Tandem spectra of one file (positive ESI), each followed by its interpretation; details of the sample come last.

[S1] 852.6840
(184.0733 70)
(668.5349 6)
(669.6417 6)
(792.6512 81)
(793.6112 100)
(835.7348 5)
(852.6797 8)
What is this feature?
Likely the lipid PC O-42:4 (C50H94NO7P, [M+H]+). RT = 23.3 min.
Fragment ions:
  852.6797 precursor
  793.6112 C47H86O7P+ (C3H9N lost)
  668.5349 C39H75NO5P+ (C11H20O2 lost)
  184.0733 C5H15NO4P+

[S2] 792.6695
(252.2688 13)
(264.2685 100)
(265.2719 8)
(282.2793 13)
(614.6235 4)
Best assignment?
Likely the lipid HexCer 42:2;O2 (C48H91NO8, [M+H-H2O]+). RT = 23.4 min.
Fragment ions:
  614.6235 C42H80NO+ (C6H10O6 lost)
  282.2793 C18H36NO+
  264.2685 C18H34N+
  252.2688 C17H34N+

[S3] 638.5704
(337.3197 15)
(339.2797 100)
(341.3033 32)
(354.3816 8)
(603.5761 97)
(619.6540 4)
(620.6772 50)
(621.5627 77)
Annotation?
Best ion formula, uncertain: C39H76NO5+. This scan alone may not settle the call. Much of the strong signal is not assigned to this ion. RT = 23.4 min

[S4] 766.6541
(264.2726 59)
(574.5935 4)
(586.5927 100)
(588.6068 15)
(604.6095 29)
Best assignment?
C46H88NO7+; most likely C46H89NO8 as [M+H-H2O]+. No structure assigned. This scan alone may not settle the call. RT = 23.5 min.
Fragment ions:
  588.6068 C40H78NO+ (C6H10O6 lost)
  586.5927 C40H76NO+ (C6H12O6 lost)
  574.5935 C39H76NO+ (C7H12O6 lost)

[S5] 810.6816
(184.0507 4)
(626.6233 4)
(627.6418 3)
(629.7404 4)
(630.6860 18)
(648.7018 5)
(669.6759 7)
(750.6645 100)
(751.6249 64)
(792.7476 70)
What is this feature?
Best ion formula, uncertain: C48H92NO8+. This scan alone may not settle the call. RT = 23.5 min

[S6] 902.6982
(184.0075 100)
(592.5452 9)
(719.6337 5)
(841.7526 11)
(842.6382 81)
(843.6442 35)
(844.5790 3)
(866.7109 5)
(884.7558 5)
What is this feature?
Best ion formula, uncertain: C54H97NO7P+. This scan alone may not settle the call. RT = 23.5 min

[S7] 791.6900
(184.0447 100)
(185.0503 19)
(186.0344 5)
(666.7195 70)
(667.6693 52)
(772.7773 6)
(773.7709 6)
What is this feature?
Best ion formula, uncertain: C45H94N2O6P+. The selected precursor is its M+2 isotope peak. RT = 23.6 min

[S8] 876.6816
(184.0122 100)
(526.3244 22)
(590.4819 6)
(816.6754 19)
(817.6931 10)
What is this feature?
Best ion formula, uncertain: C52H95NO7P+. This scan alone may not settle the call. RT = 23.6 min.
Fragment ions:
  816.6754 C51H93O5P+•

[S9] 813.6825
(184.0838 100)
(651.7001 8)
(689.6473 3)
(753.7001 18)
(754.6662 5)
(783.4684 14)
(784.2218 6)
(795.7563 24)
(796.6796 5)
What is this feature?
Lipid SM 42:2;O2 (C47H93N2O6P, [M+H]+); chains and positions are not fixed. This scan alone may not settle the call. RT = 23.7 min.
Fragment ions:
  651.7001 C44H91O2+ (C3H3N2O4P lost)
  184.0838 C8H12N2O3+•

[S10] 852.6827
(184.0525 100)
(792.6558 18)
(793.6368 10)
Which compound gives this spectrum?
Likely the lipid PC O-42:4 (C50H94NO7P, [M+H]+). This scan alone may not settle the call. RT = 23.9 min.
Fragment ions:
  793.6368 C47H88NO6P+•

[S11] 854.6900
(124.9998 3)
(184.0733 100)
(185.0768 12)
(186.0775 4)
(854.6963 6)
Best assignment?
Likely the lipid PC O-42:4 (C50H94NO7P, [M+H]+). The selected precursor is its M+2 isotope peak. RT = 23.9 min

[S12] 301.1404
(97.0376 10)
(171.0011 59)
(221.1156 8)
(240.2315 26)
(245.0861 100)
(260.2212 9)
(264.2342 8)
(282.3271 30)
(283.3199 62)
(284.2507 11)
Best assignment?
Composition C16H22NaO4+; not identified further. This ion alone may not settle the call. RT = 23.9 min

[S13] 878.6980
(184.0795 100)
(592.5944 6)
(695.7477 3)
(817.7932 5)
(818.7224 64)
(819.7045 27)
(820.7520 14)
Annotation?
Best ion formula, uncertain: C52H97NO7P+. Much of the strong signal is not assigned to this ion. RT = 23.9 min

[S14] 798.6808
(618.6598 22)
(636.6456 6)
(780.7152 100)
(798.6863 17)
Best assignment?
Composition C47H92NO8+; not identified further. This scan alone may not settle the call. Much of the strong signal is not assigned to this ion. RT = 24.0 min

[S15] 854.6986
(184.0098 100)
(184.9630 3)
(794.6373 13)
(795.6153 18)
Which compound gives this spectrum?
Best ion formula, uncertain: C50H97NO7P+. This scan alone may not settle the call. Much of the strong signal is not assigned to this ion. RT = 24.0 min

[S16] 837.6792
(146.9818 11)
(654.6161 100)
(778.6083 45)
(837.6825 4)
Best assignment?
Likely the lipid SM 42:1;O2 (C47H95N2O6P, [M+Na]+). RT = 24.2 min.
Fragment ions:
  837.6825 precursor
  778.6083 C44H86NNaO6P+ (C3H9N lost)
  146.9818 C2H5NaO4P+

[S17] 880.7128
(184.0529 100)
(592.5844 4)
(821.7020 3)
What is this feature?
A weak lead: PC 44:2, C52H100NO8P, [M+H-H2O]+. RT = 24.2 min

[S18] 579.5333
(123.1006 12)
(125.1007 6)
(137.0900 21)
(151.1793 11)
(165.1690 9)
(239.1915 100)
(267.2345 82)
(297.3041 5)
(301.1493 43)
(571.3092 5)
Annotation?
Composition C37H71O4+; not identified further. This scan alone may not settle the call. RT = 24.3 min

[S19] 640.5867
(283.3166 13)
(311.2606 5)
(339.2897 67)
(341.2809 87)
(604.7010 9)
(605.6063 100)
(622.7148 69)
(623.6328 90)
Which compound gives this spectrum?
Best ion formula, uncertain: C39H78NO5+. Much of the strong signal is not assigned to this ion. RT = 24.3 min

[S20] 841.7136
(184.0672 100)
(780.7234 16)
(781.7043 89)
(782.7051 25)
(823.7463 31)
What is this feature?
Best ion formula, uncertain: C49H98N2O6P+. RT = 24.3 min

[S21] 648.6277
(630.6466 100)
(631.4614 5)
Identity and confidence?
Composition C42H82NO3+; not identified further. This scan alone may not settle the call. Much of the strong signal is not assigned to this ion. RT = 24.4 min

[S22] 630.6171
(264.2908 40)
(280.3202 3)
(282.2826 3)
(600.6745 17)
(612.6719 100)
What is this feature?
Best ion formula, uncertain: C42H80NO2+. This scan alone may not settle the call. Much of the strong signal is not assigned to this ion. RT = 24.5 min

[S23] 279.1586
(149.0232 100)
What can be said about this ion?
C16H23O4+; most likely C16H22O4 as [M+H]+. No structure assigned. Class: Benzene and substituted derivatives. RT = 24.7 min.
Fragment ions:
  149.0232 C8H5O3+ (C8H18O lost)
Ranked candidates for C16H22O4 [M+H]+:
  0.27 Dibutyl phthalate, CCCCOC(=O)c1ccccc1C(=O)OCCCC
  0.07 Diisobutyl phthalate, CC(C)COC(=O)c1ccccc1C(=O)OCC(C)C
  0.06 Octyl hydrogen phthalate, CCCCCCCCOC(=O)c1ccccc1C(=O)O
  0.60 none of these

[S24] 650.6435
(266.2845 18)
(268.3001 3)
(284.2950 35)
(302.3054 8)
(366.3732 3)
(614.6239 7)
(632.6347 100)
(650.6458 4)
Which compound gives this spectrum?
A weak lead: Cer 42:1;O2, C42H83NO3, [M+H]+. RT = 24.7 min.
Fragment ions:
  650.6458 precursor
  632.6347 C42H82NO2+ (H2O lost)
  614.6239 C42H80NO+ (2 H2O lost)
  302.3054 C18H40NO2+
  284.2950 C18H38NO+
  266.2845 C18H36N+

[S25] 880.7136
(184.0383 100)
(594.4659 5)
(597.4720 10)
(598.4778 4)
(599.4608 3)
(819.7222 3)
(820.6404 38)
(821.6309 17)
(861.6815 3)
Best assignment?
Likely the lipid PC O-44:4 (C52H98NO7P, [M+H]+). This scan alone may not settle the call. RT = 24.7 min.
Fragment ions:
  594.4659 C35H65NO4P+
  184.0383 C11H6NO2+

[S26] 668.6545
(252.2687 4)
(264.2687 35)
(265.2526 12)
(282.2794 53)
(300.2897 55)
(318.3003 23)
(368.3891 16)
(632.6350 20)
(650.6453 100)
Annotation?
Likely the lipid Cer 42:0;O3 (C42H85NO4, [M+H]+). RT = 24.8 min.
Fragment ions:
  650.6453 C42H84NO3+ (H2O lost)
  632.6350 C42H82NO2+ (2 H2O lost)
  368.3891 C24H50NO+
  318.3003 C18H40NO3+
  300.2897 C18H38NO2+
  282.2794 C18H36NO+
  265.2526 C18H33O+
  264.2687 C18H34N+
  252.2687 C17H34N+

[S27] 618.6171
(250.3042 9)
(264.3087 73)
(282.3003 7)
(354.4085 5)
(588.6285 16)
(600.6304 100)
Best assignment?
Composition C41H80NO2+; not identified further. This scan alone may not settle the call. Much of the strong signal is not assigned to this ion. RT = 24.8 min

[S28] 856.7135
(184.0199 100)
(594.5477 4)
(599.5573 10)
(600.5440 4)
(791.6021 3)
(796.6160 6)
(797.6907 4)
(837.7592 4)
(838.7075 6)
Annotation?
Best ion formula, uncertain: C50H99NO7P+. This scan alone may not settle the call. RT = 24.9 min

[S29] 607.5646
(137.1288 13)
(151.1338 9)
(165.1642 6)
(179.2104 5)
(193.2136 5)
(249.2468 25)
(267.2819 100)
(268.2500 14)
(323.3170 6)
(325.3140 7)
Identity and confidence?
Best ion formula, uncertain: C39H75O4+. This scan alone may not settle the call. Much of the strong signal is not assigned to this ion. RT = 24.9 min

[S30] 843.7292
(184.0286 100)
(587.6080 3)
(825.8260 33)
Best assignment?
Lipid SM 44:1;O2 (C49H99N2O6P, [M+H]+); chains and positions are not fixed. This scan alone may not settle the call. RT = 25.0 min.
Fragment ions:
  184.0286 C8H9O3P+•

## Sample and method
Acquired on: LTQ Velos ETD
Sample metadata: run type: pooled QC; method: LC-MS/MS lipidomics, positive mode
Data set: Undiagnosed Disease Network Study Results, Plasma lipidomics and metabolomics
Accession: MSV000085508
